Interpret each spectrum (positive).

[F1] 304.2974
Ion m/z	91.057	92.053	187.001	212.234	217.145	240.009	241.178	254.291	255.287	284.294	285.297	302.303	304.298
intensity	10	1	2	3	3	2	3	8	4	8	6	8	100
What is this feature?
Best ion formula, uncertain: C21H38N+. This scan alone may not settle the call. RT = 5.7 min

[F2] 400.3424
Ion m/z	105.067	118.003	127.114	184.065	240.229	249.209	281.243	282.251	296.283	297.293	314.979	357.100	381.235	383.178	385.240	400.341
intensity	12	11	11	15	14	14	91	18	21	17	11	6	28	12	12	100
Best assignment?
Best ion formula, uncertain: C23H46NO4+. This scan alone may not settle the call. Much of the strong signal is not assigned to this ion. RT = 5.7 min

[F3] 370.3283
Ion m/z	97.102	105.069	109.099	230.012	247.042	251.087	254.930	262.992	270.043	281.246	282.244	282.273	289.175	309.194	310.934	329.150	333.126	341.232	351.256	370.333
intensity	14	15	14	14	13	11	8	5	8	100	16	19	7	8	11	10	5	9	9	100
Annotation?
Ion formula C22H44NO3+; adduct and structure open. This scan alone may not settle the call. Estimated probability 0.90. RT = 5.8 min.
Peak assignments: 97.102 C7H13+; 105.069 C8H9+; 281.246 C18H33O2+ (C4H11NO lost); 282.244 C17H32NO2+ (C5H12O lost); 370.333 C22H44NO3+ precursor

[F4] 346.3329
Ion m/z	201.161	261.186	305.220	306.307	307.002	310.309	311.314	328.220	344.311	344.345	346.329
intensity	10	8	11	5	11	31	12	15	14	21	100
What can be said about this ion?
Best ion formula, uncertain: C20H44NO3+. This scan alone may not settle the call. RT = 5.8 min

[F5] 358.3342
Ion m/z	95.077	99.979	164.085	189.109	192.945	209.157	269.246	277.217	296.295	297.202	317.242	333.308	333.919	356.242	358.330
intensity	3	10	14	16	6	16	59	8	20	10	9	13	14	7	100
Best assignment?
Best ion formula, uncertain: C21H44NO3+. This scan alone may not settle the call. RT = 5.8 min

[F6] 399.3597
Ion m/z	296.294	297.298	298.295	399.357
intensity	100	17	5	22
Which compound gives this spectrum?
[M+H]+ of C23H46N2O3; probably pendecamaine, CCCCCCCCCCCCCCCC(=O)NCCC[N+](C)(C)CC(=O)[O-] or a near isomer. Likely class: Carboxylic acids and derivatives. Estimated probability 0.80. RT = 5.9 min.
Peak assignments: 296.294 C19H38NO+ (C4H9NO2 lost); 399.357 C23H47N2O3+ precursor
Structure candidates for C23H46N2O3 [M+H]+, most likely first: pendecamaine, CCCCCCCCCCCCCCCC(=O)NCCC[N+](C)(C)CC(=O)[O-] 0.80; other 0.20

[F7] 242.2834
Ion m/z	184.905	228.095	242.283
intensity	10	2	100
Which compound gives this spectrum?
Ion formula C16H36N+; adduct and structure open. This scan alone may not settle the call. RT = 5.9 min

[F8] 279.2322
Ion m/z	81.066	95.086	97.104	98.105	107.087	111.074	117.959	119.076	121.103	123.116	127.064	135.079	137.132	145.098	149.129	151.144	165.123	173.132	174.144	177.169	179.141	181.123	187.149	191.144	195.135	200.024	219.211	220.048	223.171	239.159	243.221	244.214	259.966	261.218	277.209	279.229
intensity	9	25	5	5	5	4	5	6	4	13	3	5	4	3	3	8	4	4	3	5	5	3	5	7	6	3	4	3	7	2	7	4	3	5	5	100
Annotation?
Losses from the precursor: C4H8 to 223.171, C2H4O2 to 219.211. By mass alone: 95.086 C7H11+. RT = 5.9 min

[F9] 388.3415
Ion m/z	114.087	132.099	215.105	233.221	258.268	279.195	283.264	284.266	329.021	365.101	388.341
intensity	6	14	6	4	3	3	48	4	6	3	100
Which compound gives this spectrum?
Best ion formula, uncertain: C22H46NO4+. This scan alone may not settle the call. Estimated probability 0.77. RT = 6.0 min.
Peak assignments: 283.264 C18H35O2+ (C4H11NO2 lost); 388.341 C22H46NO4+ precursor

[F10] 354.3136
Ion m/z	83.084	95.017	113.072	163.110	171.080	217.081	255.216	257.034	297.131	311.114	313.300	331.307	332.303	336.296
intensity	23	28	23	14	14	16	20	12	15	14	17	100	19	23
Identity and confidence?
Best ion formula, uncertain: C23H41NNa+. This ion alone may not settle the call. Much of the strong signal is not assigned to this ion. RT = 6.0 min

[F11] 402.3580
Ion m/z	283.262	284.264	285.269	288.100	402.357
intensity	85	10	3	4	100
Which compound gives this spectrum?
Ion formula C23H48NO4+; adduct and structure open. This scan alone may not settle the call. Estimated probability 0.92. RT = 6.0 min.
Peak assignments: 283.262 C18H35O2+ (C5H13NO2 lost); 402.357 C23H48NO4+ precursor

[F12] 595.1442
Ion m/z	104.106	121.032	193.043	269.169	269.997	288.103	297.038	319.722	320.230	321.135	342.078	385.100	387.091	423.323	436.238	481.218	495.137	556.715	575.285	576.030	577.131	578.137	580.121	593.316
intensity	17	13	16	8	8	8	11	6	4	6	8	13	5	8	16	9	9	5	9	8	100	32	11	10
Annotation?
Best ion formula, uncertain: C30H27O13+. This scan alone may not settle the call. Estimated probability 0.69. RT = 6.1 min.
Peak assignments: 297.038 C16H9O6+; 387.091 C16H19O11+; 577.131 C30H25O12+ (H2O lost); 578.137 C30H26O12+•; 580.121 C29H24O13+•

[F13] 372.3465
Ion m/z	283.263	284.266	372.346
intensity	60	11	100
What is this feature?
Ion formula C22H46NO3+; adduct and structure open. This scan alone may not settle the call. Estimated probability 0.97. RT = 6.1 min.
Peak assignments: 283.263 C18H35O2+ (C4H11NO lost); 372.346 C22H46NO3+ precursor

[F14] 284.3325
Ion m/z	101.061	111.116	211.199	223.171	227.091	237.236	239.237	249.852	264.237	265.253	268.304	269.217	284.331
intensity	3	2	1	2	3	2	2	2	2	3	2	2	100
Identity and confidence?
Best ion formula, uncertain: C19H42N+. This scan alone may not settle the call. RT = 6.1 min

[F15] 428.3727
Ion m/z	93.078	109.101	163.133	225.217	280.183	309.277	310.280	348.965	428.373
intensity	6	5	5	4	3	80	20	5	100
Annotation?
Ion formula C25H50NO4+; adduct and structure open. This scan alone may not settle the call. Estimated probability 0.97. RT = 6.1 min.
Peak assignments: 109.101 C8H13+; 163.133 C8H19O3+; 309.277 C20H37O2+ (C5H13NO2 lost); 428.373 C25H50NO4+ precursor
Structure candidates for C25H50NO4 [M]+, most likely first: CCCCCCCCC=CCCCCCCCC(=O)OCC[N+](C)(CCO)CCO 0.10; CCCCCCCCCCCCCCCC(CC(=O)OCC[N+](C)(C)C)OC(C)=O (in silico) 0.05; other 0.85

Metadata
Organism: Homo sapiens
Instrument: maXis
Preparation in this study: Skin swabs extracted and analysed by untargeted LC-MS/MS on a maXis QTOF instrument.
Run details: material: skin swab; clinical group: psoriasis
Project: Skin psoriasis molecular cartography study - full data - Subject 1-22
